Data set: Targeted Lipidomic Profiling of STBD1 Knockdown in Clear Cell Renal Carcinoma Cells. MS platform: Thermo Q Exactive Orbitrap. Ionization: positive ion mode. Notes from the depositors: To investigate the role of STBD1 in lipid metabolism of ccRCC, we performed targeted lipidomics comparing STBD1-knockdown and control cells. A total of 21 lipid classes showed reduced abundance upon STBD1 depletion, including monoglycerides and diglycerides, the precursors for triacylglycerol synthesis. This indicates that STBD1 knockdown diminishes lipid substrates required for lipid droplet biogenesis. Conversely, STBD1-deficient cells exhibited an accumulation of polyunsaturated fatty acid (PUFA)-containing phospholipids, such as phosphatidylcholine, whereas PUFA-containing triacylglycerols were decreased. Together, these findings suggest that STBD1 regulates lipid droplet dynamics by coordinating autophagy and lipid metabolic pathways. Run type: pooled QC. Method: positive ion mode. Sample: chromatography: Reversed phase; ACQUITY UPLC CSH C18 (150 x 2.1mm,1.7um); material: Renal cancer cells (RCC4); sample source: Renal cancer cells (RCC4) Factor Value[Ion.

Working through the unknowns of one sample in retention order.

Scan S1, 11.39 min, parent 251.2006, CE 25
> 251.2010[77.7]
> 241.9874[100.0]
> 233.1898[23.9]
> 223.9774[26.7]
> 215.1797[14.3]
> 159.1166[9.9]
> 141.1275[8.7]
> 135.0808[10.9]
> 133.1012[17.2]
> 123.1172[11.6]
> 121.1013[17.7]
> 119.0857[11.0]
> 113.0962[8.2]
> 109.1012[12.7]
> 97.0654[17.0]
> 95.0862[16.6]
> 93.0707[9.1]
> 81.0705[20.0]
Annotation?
Ion formula C16H27O2+; adduct and structure open.

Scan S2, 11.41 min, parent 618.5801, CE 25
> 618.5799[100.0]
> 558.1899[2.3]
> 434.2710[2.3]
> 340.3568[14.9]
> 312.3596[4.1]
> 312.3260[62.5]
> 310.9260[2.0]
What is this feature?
Ion formula C38H77NNaO3+; adduct and structure open. Another ion of the same compound would help confirm this.

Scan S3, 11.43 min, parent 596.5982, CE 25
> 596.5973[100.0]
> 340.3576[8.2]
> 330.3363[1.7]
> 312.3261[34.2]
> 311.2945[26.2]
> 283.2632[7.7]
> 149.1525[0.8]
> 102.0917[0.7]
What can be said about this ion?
Ion formula C38H78NO3+; adduct and structure open.

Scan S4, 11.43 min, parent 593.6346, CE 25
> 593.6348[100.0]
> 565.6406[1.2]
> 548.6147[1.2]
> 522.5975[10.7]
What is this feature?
Best ion formula, uncertain: C39H81N2O+.

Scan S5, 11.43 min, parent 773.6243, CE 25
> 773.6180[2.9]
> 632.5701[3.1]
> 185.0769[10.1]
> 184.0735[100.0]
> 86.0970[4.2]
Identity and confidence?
Probably PC O-36:2, C44H86NO7P, as [M+H]+. What was isolated is the M+1 isotope of that ion.

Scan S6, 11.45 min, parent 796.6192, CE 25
> 796.6188[52.3] [C44H88NNaO7P+ (precursor)]
> 737.5454[100.0]
> 613.5535[16.8]
> 591.5710[27.8] [C37H76NaO3+]
> 264.2686[6.7]
> 184.0734[5.9]
> 146.9818[53.1] [C2H5NaO4P+]
> 99.1174[2.8]
> 86.0971[35.2] [C5H12N+]
> 85.1018[17.4] [C6H13+]
> 81.9489[7.1]
What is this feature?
Best ion formula, uncertain: C44H88NNaO7P+. Class: Glycerophospholipids.

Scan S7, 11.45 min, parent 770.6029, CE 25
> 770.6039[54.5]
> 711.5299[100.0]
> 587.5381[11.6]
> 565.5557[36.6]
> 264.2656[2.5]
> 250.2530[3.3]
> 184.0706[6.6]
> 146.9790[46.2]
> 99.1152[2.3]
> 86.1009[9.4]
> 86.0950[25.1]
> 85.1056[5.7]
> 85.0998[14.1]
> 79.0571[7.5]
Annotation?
Ion formula C42H86NNaO7P+; adduct and structure open. Another ion of the same compound would help confirm this.

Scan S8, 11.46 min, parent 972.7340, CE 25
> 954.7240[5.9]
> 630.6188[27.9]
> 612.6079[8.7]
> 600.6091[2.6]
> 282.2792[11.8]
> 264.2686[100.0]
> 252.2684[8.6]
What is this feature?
Ion formula C54H102NO13+; adduct and structure open.

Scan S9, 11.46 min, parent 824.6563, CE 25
> 824.6603[100.0] [C48H91NO7P+ (precursor)]
> 765.5785[3.9]
> 683.5995[8.7] [C45H79O4+]
> 641.6166[1.9]
> 641.5436[1.8]
> 184.0735[79.0] [C5H15NO4P+]
> 146.9818[10.0]
> 86.0971[9.3] [C5H12N+]
> 81.0708[1.9]
What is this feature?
Probably PC O-40:4, C48H90NO7P, as [M+H]+.

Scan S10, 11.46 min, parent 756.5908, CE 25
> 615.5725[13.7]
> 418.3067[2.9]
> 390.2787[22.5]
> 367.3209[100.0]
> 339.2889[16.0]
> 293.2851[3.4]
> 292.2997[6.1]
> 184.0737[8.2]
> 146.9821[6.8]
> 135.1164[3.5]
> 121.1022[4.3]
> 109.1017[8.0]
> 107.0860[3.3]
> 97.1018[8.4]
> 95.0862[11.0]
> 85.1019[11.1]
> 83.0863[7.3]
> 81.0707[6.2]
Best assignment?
Ion formula C43H83NO7P+; adduct and structure open.

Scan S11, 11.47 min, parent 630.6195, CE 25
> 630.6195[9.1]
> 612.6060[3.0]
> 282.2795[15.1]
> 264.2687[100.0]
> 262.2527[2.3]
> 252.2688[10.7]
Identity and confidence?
Ion formula C42H80NO2+; adduct and structure open.

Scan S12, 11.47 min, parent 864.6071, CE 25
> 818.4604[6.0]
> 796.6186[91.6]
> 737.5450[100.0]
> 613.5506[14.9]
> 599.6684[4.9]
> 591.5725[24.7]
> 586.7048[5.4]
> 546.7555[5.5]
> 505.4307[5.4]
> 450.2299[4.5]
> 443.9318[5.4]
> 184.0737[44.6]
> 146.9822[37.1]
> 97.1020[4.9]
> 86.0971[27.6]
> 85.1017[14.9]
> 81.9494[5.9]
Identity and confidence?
Low-mass fragments fit 86.0971 C5H12N+, 85.1017 C6H13+. No formula scored well. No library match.

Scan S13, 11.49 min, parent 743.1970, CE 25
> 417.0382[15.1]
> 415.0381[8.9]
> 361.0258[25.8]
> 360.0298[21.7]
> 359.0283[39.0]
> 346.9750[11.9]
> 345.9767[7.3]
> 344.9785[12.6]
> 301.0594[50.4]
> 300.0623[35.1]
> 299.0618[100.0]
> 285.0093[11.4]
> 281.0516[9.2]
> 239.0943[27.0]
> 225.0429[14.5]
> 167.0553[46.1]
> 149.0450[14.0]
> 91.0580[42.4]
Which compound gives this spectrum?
Reads as siloxane background ion.

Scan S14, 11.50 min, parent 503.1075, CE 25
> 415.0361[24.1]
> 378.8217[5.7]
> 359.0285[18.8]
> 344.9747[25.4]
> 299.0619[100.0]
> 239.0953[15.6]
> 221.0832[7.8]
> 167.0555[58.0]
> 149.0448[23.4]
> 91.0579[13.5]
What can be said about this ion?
Reads as siloxane background ion.

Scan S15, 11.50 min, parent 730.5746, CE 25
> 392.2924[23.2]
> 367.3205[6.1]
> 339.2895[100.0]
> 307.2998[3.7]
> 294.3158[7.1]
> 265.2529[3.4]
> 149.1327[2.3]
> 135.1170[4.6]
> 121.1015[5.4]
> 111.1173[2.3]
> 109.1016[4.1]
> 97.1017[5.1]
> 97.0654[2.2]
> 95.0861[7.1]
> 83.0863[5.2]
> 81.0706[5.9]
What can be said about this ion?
Ion formula C41H81NO7P+; adduct and structure open.

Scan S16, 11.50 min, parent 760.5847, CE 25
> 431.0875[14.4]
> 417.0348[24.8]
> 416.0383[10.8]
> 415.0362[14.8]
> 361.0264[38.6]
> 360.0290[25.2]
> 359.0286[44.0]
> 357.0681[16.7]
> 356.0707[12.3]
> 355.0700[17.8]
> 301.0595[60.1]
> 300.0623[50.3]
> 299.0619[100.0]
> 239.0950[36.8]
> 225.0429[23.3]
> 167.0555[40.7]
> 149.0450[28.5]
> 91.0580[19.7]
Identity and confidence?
Reads as siloxane background ion. The spectrum may be mixed.

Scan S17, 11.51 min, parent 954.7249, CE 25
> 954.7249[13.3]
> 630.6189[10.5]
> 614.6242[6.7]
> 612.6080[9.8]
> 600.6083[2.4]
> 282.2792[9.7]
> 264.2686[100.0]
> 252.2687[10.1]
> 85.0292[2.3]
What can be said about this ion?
Ion formula C54H100NO12+; adduct and structure open.

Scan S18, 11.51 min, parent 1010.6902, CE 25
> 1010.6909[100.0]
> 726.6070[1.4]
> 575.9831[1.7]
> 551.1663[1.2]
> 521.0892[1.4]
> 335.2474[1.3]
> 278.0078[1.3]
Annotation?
Ion formula C54H101KNO13+; adduct and structure open. Another ion of the same compound would help confirm this.

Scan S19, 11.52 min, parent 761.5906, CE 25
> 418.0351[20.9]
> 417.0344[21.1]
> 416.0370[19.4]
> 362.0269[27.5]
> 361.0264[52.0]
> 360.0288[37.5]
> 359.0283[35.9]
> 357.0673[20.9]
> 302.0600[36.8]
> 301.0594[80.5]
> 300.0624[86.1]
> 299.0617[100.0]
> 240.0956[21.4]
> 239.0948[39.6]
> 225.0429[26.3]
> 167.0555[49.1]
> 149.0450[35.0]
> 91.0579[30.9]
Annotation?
Best ion formula, uncertain: C42H83NO8P+. What was isolated is the M+1 isotope of that ion. The spectrum may be mixed.

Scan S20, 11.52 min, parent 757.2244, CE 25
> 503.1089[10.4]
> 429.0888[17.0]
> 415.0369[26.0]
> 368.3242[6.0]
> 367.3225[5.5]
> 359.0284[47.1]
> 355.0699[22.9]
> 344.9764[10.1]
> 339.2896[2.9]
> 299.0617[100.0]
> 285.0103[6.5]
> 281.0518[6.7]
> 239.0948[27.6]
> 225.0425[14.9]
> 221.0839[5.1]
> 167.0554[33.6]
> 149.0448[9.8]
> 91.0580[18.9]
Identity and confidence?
Reads as siloxane background ion.

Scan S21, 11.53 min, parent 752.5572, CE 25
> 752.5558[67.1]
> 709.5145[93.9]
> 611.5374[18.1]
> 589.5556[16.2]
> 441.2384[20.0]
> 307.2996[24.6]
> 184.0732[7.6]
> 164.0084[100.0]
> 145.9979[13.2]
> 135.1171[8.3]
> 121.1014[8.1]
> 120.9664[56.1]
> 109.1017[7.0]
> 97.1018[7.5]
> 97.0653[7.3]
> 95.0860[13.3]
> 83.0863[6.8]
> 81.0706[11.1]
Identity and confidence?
Ion formula C41H80NNaO7P+; adduct and structure open. Another ion of the same compound would help confirm this.

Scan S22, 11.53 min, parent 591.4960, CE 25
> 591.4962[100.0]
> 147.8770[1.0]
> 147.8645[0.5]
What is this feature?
Ion formula C35H68NaO5+; adduct and structure open. This scan alone may not settle the call.

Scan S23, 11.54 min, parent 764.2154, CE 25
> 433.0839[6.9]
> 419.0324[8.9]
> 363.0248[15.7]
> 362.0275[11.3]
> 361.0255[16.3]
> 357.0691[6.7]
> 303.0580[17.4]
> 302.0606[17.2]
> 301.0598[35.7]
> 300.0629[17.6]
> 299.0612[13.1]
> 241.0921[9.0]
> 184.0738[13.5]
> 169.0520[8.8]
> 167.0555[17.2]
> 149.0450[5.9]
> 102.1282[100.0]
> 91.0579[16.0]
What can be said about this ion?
Low-mass fragments fit 169.0520 C9H5N4+, 149.0450 C5H9O5+, 102.1282 C6H16N+. No formula scored well. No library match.

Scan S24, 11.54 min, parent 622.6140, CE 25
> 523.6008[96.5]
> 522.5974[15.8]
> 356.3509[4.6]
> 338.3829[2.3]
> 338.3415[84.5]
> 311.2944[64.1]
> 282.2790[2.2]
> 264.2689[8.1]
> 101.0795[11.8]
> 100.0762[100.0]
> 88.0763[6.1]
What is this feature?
Ion formula C40H80NO3+; adduct and structure open. The spectrum may be mixed.

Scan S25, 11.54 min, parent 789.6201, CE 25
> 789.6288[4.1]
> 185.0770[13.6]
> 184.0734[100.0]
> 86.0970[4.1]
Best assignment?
[M+H]+ of PC 36:1, C44H86NO8P. What was isolated is the M+1 isotope of that ion.
